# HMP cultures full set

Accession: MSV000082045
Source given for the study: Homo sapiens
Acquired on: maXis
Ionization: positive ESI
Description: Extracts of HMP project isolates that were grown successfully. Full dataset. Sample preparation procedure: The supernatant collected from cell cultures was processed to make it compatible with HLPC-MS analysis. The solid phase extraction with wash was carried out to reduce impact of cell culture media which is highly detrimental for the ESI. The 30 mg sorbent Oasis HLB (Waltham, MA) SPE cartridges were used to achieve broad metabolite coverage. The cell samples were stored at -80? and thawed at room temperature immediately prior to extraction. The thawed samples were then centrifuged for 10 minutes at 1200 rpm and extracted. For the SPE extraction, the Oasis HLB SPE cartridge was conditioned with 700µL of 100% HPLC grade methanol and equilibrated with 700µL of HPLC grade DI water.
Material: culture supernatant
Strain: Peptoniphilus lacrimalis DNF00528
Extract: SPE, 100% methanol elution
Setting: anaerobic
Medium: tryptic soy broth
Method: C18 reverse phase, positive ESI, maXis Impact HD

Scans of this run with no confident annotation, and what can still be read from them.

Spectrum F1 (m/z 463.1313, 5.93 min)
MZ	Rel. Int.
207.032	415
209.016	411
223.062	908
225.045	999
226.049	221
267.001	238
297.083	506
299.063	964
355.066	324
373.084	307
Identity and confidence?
Tentative composition C23H22F3N2O3S+. A better scan would help confirm this. Confidence 0.84.

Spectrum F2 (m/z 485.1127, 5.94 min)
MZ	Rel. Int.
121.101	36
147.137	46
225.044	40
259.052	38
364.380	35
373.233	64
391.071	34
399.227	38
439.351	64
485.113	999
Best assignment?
Tentative composition C23H21F3N2NaO3S+. This ion alone may not settle the call.

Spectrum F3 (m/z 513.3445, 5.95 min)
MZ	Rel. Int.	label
133.065	138	C9H9O+
145.049	119	C6H9O4+
161.055	96
181.051	370
209.082	155
225.074	133	C11H13O5+
235.064	93
253.071	999	C12H13O6+
407.068	90
420.977	107
Identity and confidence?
Likely formula C28H48O8 ([M+H]+, ion C28H49O8+). A better scan would help confirm this. Confidence 0.71.

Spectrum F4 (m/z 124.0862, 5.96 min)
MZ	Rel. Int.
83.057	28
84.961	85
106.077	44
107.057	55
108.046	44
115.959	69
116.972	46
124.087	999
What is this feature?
Composition C6H10N3+; not identified further. A better scan would help confirm this.

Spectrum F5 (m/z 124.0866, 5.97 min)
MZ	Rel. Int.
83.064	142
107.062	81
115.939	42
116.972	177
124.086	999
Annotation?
Likely formula C6H9N3 ([M+H]+, ion C6H10N3+).

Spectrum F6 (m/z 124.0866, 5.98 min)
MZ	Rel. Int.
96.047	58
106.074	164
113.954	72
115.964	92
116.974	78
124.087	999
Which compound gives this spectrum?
Tentative composition C6H10N3+.

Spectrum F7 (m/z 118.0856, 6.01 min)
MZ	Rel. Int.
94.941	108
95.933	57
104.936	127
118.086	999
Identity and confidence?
Tentative composition C5H12NO2+.

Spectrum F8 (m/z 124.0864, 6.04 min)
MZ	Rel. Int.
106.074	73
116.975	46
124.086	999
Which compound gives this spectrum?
Composition C6H10N3+; not identified further. A better scan would help confirm this.

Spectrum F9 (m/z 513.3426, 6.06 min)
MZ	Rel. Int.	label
153.052	117
161.060	112	C10H9O2+
163.074	93	C10H11O2+
181.049	291	C9H9O4+
181.087	96
207.061	75
209.084	150
235.056	209
253.071	999	C12H13O6+
254.075	152
What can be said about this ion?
Likely formula C28H48O8 ([M+H]+, ion C28H49O8+). A better scan would help confirm this. Confidence 0.80.

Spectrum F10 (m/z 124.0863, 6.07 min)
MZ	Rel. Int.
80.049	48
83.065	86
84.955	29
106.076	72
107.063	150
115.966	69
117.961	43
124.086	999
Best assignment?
Likely formula C6H9N3 ([M+H]+, ion C6H10N3+).

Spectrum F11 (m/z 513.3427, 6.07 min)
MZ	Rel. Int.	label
133.065	103	C9H9O+
153.054	118	C8H9O3+
161.060	334	C10H9O2+
163.076	230
181.050	538	C9H9O4+
207.065	157	C11H11O4+
209.086	157
235.059	170	C12H11O5+
253.071	999	C12H13O6+
254.074	145
What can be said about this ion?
Likely formula C28H48O8 ([M+H]+, ion C28H49O8+). Confidence 0.81.

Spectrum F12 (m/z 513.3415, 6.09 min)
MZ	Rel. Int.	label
153.054	78	C8H9O3+
161.059	159	C10H9O2+
163.077	97
181.049	464	C9H9O4+
182.053	69
207.065	156	C11H11O4+
209.078	137
235.063	128
253.071	999	C12H13O6+
254.079	151	C12H14O6+•
Which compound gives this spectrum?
Likely formula C28H48O8 ([M+H]+, ion C28H49O8+). A better scan would help confirm this. Confidence 0.80.

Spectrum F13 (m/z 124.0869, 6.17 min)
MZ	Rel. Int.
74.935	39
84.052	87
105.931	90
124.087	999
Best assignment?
Likely formula C6H9N3 ([M+H]+, ion C6H10N3+).

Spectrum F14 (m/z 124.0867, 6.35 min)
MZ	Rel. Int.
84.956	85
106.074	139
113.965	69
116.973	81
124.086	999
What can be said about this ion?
Likely formula C6H9N3 ([M+H]+, ion C6H10N3+).

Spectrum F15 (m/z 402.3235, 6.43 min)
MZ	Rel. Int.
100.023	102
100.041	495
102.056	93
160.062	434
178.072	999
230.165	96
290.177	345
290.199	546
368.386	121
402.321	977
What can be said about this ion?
Tentative composition C22H44NO5+. A better scan would help confirm this.

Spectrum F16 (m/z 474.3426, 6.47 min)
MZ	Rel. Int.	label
100.038	171	C4H6NO2+
142.050	259	C6H8NO3+
160.061	247	C6H10NO4+
190.070	291	C7H12NO5+
250.093	223	C9H16NO7+
272.184	161	C14H26NO4+
290.200	199
302.196	364	C15H28NO5+
362.220	338
474.343	999	C25H48NO7+ (precursor)
What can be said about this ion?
Likely formula C25H47NO7 ([M+H]+, ion C25H48NO7+). A better scan would help confirm this. Confidence 0.76.

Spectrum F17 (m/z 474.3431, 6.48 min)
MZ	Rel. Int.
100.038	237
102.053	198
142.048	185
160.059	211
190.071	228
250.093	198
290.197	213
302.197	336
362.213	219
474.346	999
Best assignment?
Formula: undetermined. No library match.

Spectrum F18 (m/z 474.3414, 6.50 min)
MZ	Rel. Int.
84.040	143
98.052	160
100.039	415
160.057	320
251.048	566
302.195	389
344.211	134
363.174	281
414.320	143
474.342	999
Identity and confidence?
Tentative composition C25H48NO7+. A better scan would help confirm this.

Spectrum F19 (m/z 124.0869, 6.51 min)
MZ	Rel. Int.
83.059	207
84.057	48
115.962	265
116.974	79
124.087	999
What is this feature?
Composition C6H10N3+; not identified further. A better scan would help confirm this.

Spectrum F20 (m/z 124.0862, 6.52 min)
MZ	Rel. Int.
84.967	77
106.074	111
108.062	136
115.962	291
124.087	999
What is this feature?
Tentative composition C6H10N3+.

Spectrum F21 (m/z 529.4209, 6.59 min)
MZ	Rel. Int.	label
128.070	171	C6H10NO2+
183.171	34
226.216	59	C14H28NO+
227.222	53
240.232	999	C15H30NO+
241.234	113
309.255	35
345.270	101
346.274	40
529.420	491	C29H57N2O6+ (precursor)
Which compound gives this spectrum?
Tentative composition C29H57N2O6+. Confidence 0.53.

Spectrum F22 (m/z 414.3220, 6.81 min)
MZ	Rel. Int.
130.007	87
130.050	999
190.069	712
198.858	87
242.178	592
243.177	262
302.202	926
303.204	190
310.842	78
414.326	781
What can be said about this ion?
Fragments with one fitting formula: 130.050 C5H8NO3+. Formula: undetermined. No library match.

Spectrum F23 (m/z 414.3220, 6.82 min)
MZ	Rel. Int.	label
100.040	73	C4H6NO2+
130.050	999	C5H8NO3+
131.051	166
172.064	193
190.072	493	C7H12NO5+
242.173	389	C13H24NO3+
302.198	776
303.200	150
360.990	109
414.322	601	C23H44NO5+ (precursor)
Which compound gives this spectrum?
Tentative composition C23H44NO5+. A better scan would help confirm this. Confidence 0.77.

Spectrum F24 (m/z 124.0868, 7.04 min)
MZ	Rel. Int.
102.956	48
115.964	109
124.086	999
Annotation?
Tentative composition C6H10N3+. A better scan would help confirm this.

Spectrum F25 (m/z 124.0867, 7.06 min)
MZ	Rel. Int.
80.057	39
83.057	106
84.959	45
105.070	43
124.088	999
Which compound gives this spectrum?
Tentative composition C6H10N3+.

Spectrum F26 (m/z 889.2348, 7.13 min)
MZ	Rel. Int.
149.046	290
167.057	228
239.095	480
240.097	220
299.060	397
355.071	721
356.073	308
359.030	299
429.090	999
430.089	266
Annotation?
Reads as siloxane background ion. Confidence 0.95.

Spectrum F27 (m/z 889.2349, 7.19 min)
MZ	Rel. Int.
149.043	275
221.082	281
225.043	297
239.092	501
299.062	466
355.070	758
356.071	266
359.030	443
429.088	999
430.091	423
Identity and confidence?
Reads as siloxane background ion. Confidence 0.95.

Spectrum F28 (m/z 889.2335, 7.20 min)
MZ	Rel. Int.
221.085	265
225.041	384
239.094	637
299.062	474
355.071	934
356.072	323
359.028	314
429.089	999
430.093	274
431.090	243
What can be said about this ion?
Reads as siloxane background ion. Confidence 0.95.

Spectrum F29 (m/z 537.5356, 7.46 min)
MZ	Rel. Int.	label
223.062	111
225.038	69
251.045	70
281.297	267
282.280	999	C18H36NO+
283.285	168
299.306	444	C18H39N2O+
300.307	134
301.299	80
537.533	309	C34H69N2O2+ (precursor)
Annotation?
[M+H]+ of C34H68N2O2; a weak lead is N-[2-(hexadecanoylamino)ethyl]hexadecanamide, CCCCCCCCCCCCCCCC(=O)NCCNC(=O)CCCCCCCCCCCCCCC or something close to it. Likely class: Fatty Acyls. A better scan would help confirm this. Confidence 0.63.
Possible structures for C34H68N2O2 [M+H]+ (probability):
N-[2-(hexadecanoylamino)ethyl]hexadecanamide, CCCCCCCCCCCCCCCC(=O)NCCNC(=O)CCCCCCCCCCCCCCC 63%
none of these 37%

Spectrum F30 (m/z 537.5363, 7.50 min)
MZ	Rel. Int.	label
281.296	104	C18H37N2+
282.278	999	C18H36NO+
283.284	243
285.011	63
299.309	262
300.312	143
355.064	64
519.528	62
520.472	46
537.538	217	C34H69N2O2+ (precursor)
What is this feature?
[M+H]+ of C34H68N2O2; a weak lead is N-[2-(hexadecanoylamino)ethyl]hexadecanamide, CCCCCCCCCCCCCCCC(=O)NCCNC(=O)CCCCCCCCCCCCCCC or something close to it. Likely class: Fatty Acyls. Confidence 0.64.
Possible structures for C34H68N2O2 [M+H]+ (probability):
N-[2-(hexadecanoylamino)ethyl]hexadecanamide, CCCCCCCCCCCCCCCC(=O)NCCNC(=O)CCCCCCCCCCCCCCC 64%
none of these 36%

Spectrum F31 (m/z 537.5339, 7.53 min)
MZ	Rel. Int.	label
227.039	39
253.260	41
281.294	109	C18H37N2+
282.280	999	C18H36NO+
283.282	248
299.306	480	C18H39N2O+
300.305	43
310.310	67	C20H40NO+
355.058	50
537.537	414	C34H69N2O2+ (precursor)
Identity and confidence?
[M+H]+ of C34H68N2O2; a weak lead is N-[2-(hexadecanoylamino)ethyl]hexadecanamide, CCCCCCCCCCCCCCCC(=O)NCCNC(=O)CCCCCCCCCCCCCCC or something close to it. Likely class: Fatty Acyls. A better scan would help confirm this. Confidence 0.63.
Possible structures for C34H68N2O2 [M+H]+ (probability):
N-[2-(hexadecanoylamino)ethyl]hexadecanamide, CCCCCCCCCCCCCCCC(=O)NCCNC(=O)CCCCCCCCCCCCCCC 63%
none of these 37%

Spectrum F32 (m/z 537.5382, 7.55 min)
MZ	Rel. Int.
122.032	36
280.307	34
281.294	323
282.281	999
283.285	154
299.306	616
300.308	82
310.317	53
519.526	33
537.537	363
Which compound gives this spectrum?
Composition C34H69N2O2+; not identified further. A better scan would help confirm this.

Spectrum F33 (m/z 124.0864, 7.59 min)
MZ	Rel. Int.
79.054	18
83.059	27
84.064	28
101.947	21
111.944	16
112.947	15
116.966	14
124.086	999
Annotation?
Tentative composition C6H10N3+.

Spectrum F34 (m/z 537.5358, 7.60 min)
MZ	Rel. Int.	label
162.914	66
281.294	332	C18H37N2+
282.278	999	C18H36NO+
283.264	62	C18H35O2+
283.292	194
299.306	592	C18H39N2O+
300.310	181
310.315	52
495.297	103
537.539	344	C34H69N2O2+ (precursor)
Identity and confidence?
Likely formula C34H68N2O2 ([M+H]+, ion C34H69N2O2+). Likely class: Fatty Acyls. Confidence 0.83.
Possible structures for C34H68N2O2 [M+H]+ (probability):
N-[2-(hexadecanoylamino)ethyl]hexadecanamide, CCCCCCCCCCCCCCCC(=O)NCCNC(=O)CCCCCCCCCCCCCCC 21%
2-hexyl-N-[2-(2-hexyldecanoylamino)ethyl]decanamide, CCCCCCCCC(CCCCCC)C(=O)NCCNC(=O)C(CCCCCC)CCCCCCCC 6%
none of these 73%
